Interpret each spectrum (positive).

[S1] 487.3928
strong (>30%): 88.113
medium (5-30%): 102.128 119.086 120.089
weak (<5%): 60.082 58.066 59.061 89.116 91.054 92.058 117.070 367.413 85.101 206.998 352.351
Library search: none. Ranked ion formulas (unconfirmed): C27H55N2O3S+ 0.41. Small ions: 119.086 C9H11+, 102.128 C6H16N+, 88.113 C5H14N+. tR 1130 s. Collision energy 40.

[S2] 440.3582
strong (>30%): 89.060 [C4H9O2+] 88.113 283.174 133.086 [C6H13O3+] 102.128
medium (5-30%): 423.331 [C22H47O7+ (loss of NH3)] 57.071 [C4H9+] 71.086 [C5H11+] 85.102 [C6H13+] 177.113 [C8H17O4+] 60.082 382.693 119.889
Best ion formula, uncertain: C22H50NO7+. Likely class: Organooxygen compounds. Estimated probability 0.87. tR 1130 s. Collision energy 40.

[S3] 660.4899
strong (>30%): 89.060 [C4H9O2+] 88.112 133.085 [C6H13O3+]
medium (5-30%): 102.128 57.071 [C4H9+] 85.102 [C6H13+] 71.086 [C5H11+] 87.044 [C4H7O2+] 177.112 [C8H17O4+] 60.081 466.402 524.247
Composition C32H70NO12+; not identified further. This scan alone may not settle the call. Estimated probability 0.98. tR 1130 s. Collision energy 40.

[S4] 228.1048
strong (>30%): 228.105 [C11H18NO2S+ precursor] 106.065 [C7H8N+ (loss of C4H10O2S)] 186.057
medium (5-30%): 95.086 [C7H11+ (loss of C4H7NO2S)] 103.131 102.128 168.047 67.055 [C5H7+ (loss of C6H11NO2S)] 81.070 [C6H9+ (loss of C5H9NO2S)] 175.148 55.055 [C4H7+ (loss of C7H11NO2S)] 57.071 [C4H9+ (loss of C7H9NO2S)] 93.058 [C6H7N+•] 83.086 [C6H11+ (loss of C5H7NO2S)]
weak (<5%): 60.082 [C3H10N+ (loss of C8H8O2S)] 109.101 [C8H13+ (loss of C3H5NO2S)] 185.051 123.117 [C9H15+ (loss of C2H3NO2S)]
Best ion formula, uncertain: C11H18NO2S+. The call may need more than this one scan. Estimated probability 0.79. The spectrum may be mixed. tR 1132 s. Collision energy 40.

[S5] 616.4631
strong (>30%): 89.060 [C4H9O2+] 88.113 133.086 [C6H13O3+] 102.128
medium (5-30%): 57.071 [C4H9+] 177.111 85.102 [C6H13+] 221.137 60.082 71.086 [C5H11+] 221.082 [C12H13O4+] 273.241 133.037 540.128 87.045 [C4H7O2+] 152.068 189.800 59.061
Best ion formula, uncertain: C30H66NO11+. Estimated probability 0.77. tR 1133 s. Collision energy 40.

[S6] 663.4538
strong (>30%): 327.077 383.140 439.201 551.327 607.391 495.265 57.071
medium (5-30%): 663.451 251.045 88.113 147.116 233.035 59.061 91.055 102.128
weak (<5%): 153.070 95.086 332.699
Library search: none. No confident formula. Small ions: 102.128 C6H16N+, 91.055 C7H7+, 88.113 C5H14N+, 59.061 C2H7N2+, 57.071 C4H9+. tR 1133 s. Collision energy 40.

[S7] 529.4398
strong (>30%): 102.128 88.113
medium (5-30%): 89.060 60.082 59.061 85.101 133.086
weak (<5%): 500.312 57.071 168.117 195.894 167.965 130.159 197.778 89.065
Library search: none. Ranked ion formulas (unconfirmed): C30H61N2O3S+ 0.39. Small ions: 102.128 C6H16N+, 89.060 C4H9O2+, 88.113 C5H14N+, 85.101 C6H13+, 60.082 C3H10N+, 59.061 C2H7N2+. tR 1133 s. Collision energy 40.

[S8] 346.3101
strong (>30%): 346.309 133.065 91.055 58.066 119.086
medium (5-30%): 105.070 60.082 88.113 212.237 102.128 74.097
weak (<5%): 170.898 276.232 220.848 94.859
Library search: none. Ranked ion formulas (unconfirmed): C23H40NO+ 0.94. The first would be C23H39NO as [M+H]+. If C23H40NO+: fragments: 276.232 C18H30NO+, 212.237 C14H30N+, 133.065 C9H9O+, 119.086 C9H11+, 105.070 C8H9+, 102.128 C6H16N+, 91.055 C7H7+, 88.113 C5H14N+, 74.097 C4H12N+, 60.082 C3H10N+, 58.066 C3H8N+. The spectrum may be mixed. tR 1134 s. Collision energy 40.

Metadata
Sample origin: Mus musculus
Instrument: Thermo Q Exactive Plus Orbitrap
Study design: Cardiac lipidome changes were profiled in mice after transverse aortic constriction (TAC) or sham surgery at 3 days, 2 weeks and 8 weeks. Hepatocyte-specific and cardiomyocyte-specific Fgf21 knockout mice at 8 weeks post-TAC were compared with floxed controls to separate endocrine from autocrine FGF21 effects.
Genotype: Fgf21 floxed control (wild type)
Method: positive ion mode, reversed phase C18
Treatment: sham surgery (control)
Time: 3 days post-surgery
Material: heart
Dataset: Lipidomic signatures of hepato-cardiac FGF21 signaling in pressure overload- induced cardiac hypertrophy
